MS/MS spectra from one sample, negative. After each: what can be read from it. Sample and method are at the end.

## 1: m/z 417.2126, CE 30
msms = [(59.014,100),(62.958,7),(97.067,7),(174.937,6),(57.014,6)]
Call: Tentative composition C20H33O9-. The spectrum may be mixed. tR 5.6 min.
Annotated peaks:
97.067 C6H9O-
59.014 C2H3O2-

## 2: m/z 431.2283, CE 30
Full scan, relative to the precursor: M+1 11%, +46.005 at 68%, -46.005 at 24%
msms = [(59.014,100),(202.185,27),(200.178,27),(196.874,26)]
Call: Ion formula C21H35O9-; adduct and structure open. This scan alone may not settle the call. tR 5.6 min.
Annotated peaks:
59.014 C2H3O2-

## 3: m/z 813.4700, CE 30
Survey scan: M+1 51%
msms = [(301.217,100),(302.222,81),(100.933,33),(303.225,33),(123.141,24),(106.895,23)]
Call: Tentative composition C46H70O10P-. This scan alone may not settle the call. Some main peaks are unassigned, so the spectrum may be mixed. tR 5.6 min.

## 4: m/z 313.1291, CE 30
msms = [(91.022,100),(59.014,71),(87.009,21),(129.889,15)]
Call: Ion formula C15H21O7-; adduct and structure open. This ion alone may not settle the call. The spectrum may be mixed. tR 5.6 min.

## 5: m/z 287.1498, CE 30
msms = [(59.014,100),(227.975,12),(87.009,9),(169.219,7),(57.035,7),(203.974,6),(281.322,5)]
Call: Tentative composition C14H23O6-. The spectrum may be mixed. tR 5.6 min.
Annotated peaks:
87.009 C3H3O3-
59.014 C2H3O2-
57.035 C3H5O-

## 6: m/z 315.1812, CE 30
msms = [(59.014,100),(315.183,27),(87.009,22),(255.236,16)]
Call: Tentative composition C16H27O6-. The spectrum may be mixed. tR 5.6 min.
Annotated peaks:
315.183 precursor
87.009 C3H3O3-
59.014 C2H3O2-

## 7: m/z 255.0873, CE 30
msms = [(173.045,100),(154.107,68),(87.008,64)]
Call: Tentative composition C12H15O6-. The spectrum may be mixed. tR 5.6 min.
Annotated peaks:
173.045 C7H9O5- loss of C5H6O
87.008 C3H3O3-

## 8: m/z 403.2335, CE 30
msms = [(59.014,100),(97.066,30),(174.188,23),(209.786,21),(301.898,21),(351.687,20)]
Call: Tentative composition C20H35O8-. The spectrum may be mixed. tR 5.6 min.
Annotated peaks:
97.066 C6H9O-
59.014 C2H3O2-

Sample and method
Source: Caenorhabditis elegans
Mass spectrometer: Thermo Orbitrap ID-X Tribrid
Study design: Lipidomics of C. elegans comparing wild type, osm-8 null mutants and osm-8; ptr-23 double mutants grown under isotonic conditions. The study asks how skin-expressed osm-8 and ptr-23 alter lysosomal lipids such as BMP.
Time: day 1 adult
Method: negative mode lipidomics, C18
Medium: NGM plates with OP50, 51 mM NaCl
Genotype: osm-8(dr170) mutant
Material: whole worms (day 1 adults)
Dataset: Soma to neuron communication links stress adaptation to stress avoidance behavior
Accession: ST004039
